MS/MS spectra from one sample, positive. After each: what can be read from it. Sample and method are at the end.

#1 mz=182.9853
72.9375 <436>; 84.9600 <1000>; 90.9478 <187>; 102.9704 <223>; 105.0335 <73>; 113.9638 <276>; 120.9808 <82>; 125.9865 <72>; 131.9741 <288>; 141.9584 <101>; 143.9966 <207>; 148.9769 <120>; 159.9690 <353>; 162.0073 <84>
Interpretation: Likely inorganic or metal-containing ion. Observed at 40.7 min.

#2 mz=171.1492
55.0547 <37> C4H7+; 72.0447 <502> C3H6NO+ loss of C6H13N; 83.0858 <138> C6H11+ loss of C3H8N2O; 88.9528 <159>; 89.0712 <741> C3H9N2O+ loss of C6H10; 90.0746 <25>; 106.9632 <36>; 111.0552 <24>; 124.9738 <15>; 153.0656 <21>; 171.1491 <1000> C9H19N2O+ (precursor)
Interpretation: [M+H]+ of C9H18N2O; best candidate, uncertain: 3-Cyclohexyl-1,1-dimethylurea, CN(C)C(=O)NC1CCCCC1. Observed at 40.0 min.
Possible structures for C9H18N2O [M+H]+ (probability): 0.55 3-Cyclohexyl-1,1-dimethylurea, CN(C)C(=O)NC1CCCCC1; 0.45 something else

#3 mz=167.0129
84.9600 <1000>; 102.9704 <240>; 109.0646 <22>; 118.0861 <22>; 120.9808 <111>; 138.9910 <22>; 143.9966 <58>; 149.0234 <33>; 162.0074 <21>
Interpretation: Likely inorganic or metal-containing ion. Observed at 40.7 min.

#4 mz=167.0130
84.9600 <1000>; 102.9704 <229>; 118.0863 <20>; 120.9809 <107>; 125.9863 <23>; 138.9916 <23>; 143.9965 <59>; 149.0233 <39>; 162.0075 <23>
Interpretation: Likely inorganic or metal-containing ion. Observed at 42.0 min.

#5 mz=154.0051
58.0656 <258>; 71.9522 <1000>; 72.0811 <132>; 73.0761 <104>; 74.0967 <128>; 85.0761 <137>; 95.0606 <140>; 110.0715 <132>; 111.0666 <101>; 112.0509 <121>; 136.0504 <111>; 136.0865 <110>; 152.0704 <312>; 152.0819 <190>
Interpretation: No formula scored well. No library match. Observed at 40.0 min.

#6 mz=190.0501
105.9631 <261>; 121.0283 <51> C7H5O2+ loss of C3H3NO; 128.0194 <81>; 146.0296 <50>; 149.0232 <1000> C8H5O3+ loss of C2H3N; 149.9526 <34>; 150.0265 <110>; 167.0339 <24>; 167.9633 <104>
Interpretation: Ion formula probably C10H8NO3+. Observed at 40.3 min.

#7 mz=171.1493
55.0547 <47> C4H7+; 58.0655 <17>; 72.0447 <468> C3H6NO+ loss of C6H13N; 83.0858 <129> C6H11+ loss of C3H8N2O; 88.9527 <23>; 89.0712 <726> C3H9N2O+ loss of C6H10; 90.0743 <26>; 111.0556 <19>; 125.9610 <21>; 146.9612 <19>; 148.9771 <98>; 153.0653 <26>; 171.1491 <1000> C9H19N2O+ (precursor)
Interpretation: Ion C9H19N2O+, likely [M+H]+ of C9H18N2O; structure open. Observed at 41.0 min.
Possible structures for C9H18N2O [M+H]+ (probability): 0.14 3-Cyclohexyl-1,1-dimethylurea, CN(C)C(=O)NC1CCCCC1; 0.86 something else

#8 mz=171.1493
55.0547 <33> C4H7+; 72.0447 <490> C3H6NO+ loss of C6H13N; 73.0482 <15>; 83.0858 <127> C6H11+ loss of C3H8N2O; 88.9530 <25>; 89.0711 <701> C3H9N2O+ loss of C6H10; 89.9401 <16>; 90.0746 <20>; 111.0554 <17>; 125.9610 <23>; 146.9613 <15>; 148.9769 <97>; 153.0654 <19>; 171.1490 <1000> C9H19N2O+ (precursor)
Interpretation: Ion C9H19N2O+, likely [M+H]+ of C9H18N2O; structure open. Observed at 41.4 min.
Possible structures for C9H18N2O [M+H]+ (probability): 0.14 3-Cyclohexyl-1,1-dimethylurea, CN(C)C(=O)NC1CCCCC1; 0.86 something else

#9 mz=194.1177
58.0655 <163> C3H8N+; 89.0600 <42>; 107.0490 <29> C7H7O+ loss of C4H9NO; 107.9600 <28>; 109.9585 <30>; 113.9637 <23>; 131.9741 <14>; 135.0439 <572> C8H7O2+ loss of C3H9N; 136.0470 <57>; 171.9588 <14>; 194.1174 <1000> C11H16NO2+ (precursor)
Interpretation: [M]+ of C11H16NO2; best candidate, uncertain: (4-carboxyphenyl)methyl-trimethylazanium, C[N+](C)(C)Cc1ccc(C(=O)O)cc1. Observed at 41.1 min.
Possible structures for C11H16NO2 [M]+ (probability): 0.55 (4-carboxyphenyl)methyl-trimethylazanium, C[N+](C)(C)Cc1ccc(C(=O)O)cc1; 0.06 (3-carboxyphenyl)methyl-trimethylazanium, C[N+](C)(C)Cc1cccc(C(=O)O)c1; 0.39 something else

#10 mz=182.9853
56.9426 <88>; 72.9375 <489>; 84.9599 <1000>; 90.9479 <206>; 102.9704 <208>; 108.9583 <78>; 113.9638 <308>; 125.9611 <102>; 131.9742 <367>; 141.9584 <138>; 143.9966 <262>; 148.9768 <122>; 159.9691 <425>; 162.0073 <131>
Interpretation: Likely inorganic or metal-containing ion. Observed at 41.4 min.

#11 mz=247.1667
84.9600 <149>; 102.9706 <29>; 124.0870 <1000> C6H10N3+; 125.0905 <73>; 125.9861 <38>; 143.9968 <117>; 148.0869 <35>; 160.9869 <39>; 162.0077 <37>; 184.0025 <25>; 247.1673 <43> C12H19N6+ (precursor)
Interpretation: Ion formula probably C12H19N6+. The call may need more than this one scan. Observed at 40.0 min.

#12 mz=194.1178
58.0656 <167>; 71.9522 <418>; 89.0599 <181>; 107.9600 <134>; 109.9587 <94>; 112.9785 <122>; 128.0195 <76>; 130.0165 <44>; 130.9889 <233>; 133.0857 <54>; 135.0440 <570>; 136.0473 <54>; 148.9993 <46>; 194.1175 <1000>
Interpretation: Ion C11H16NO2+, likely [M]+ of C11H16NO2; structure open. Observed at 40.0 min.

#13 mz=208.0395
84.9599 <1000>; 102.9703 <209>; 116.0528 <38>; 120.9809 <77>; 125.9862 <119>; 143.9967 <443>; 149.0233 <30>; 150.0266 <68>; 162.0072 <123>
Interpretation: Probably not a sample metabolite as such: calcium adduct ion, CaC7H10N3O2+. Observed at 41.1 min.

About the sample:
Sample origin: Mitragyna speciosa
MS platform: Q Exactive Plus
Strain: red vein
Material: leaf
Method: positive mode, Q Exactive Plus
Dataset: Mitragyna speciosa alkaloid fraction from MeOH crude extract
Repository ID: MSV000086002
